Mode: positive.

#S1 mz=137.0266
55.018	990	C3H3O+ (loss of CH6O2S)
65.006	515	CH5OS+ (loss of C3H4O2)
73.028	999	C3H5O2+ (loss of CH4OS)
110.035	46
119.016	517	C4H7O2S+ (loss of H2O)
Assignment: [M+H]+ of C4H8O3S, probably 3-methylsulfinylpropanoic acid, C[S+]([O-])CCC(=O)O. RT = 17 s.
Ranked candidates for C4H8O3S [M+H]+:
- 3-methylsulfinylpropanoic acid, C[S+]([O-])CCC(=O)O: 0.72
- other: 0.28

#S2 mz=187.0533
57.070	970	C4H9+ (loss of C3H2N2O2S)
70.065	64	C4H8N+ (loss of C3H3NO2S)
81.070	111	C6H9+ (loss of CH2N2O2S)
82.065	250	C5H8N+ (loss of C2H3NO2S)
85.028	481	C4H5O2+ (loss of C3H6N2S)
85.065	104	C5H9O+ (loss of C2H2N2OS)
88.021	69	C3H6NS+ (loss of C4H5NO2)
102.055	809	C4H8NO2+ (loss of C3H3NS)
102.091	935
103.094	91
123.080	104
142.032	841	C6H8NOS+ (loss of CH3NO)
151.075	65
153.054	73
163.940	70
170.027	999	C7H8NO2S+ (loss of NH3)
181.950	68
187.053	274	C7H11N2O2S+ (precursor)
Assignment: Ion formula probably C7H11N2O2S+. RT = 93 s

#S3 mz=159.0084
58.065	68
61.040	377
73.040	110
95.010	999	C3H4NaO2+ (loss of CH4OS)
99.019	196
100.076	64
113.964	80
116.045	144
131.974	41
159.008	317	C4H8NaO3S+ (precursor)
Assignment: [M+Na]+ of C4H8O3S; best candidate, uncertain: 3-methylsulfinylpropanoic acid, C[S+]([O-])CCC(=O)O. Likely class: Sulfoxides. Another ion of the same compound would help confirm this. RT = 17 s

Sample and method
Organism or sample type: Alternaria
Acquired on: Q Exactive
Extract: ethyl acetate
Time: 3 weeks
Method: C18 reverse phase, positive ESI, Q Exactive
Material: fungal culture extract
Project: Chemical and Genetic Fungal Diversity
Keywords: LCMS, ALTERNARIA
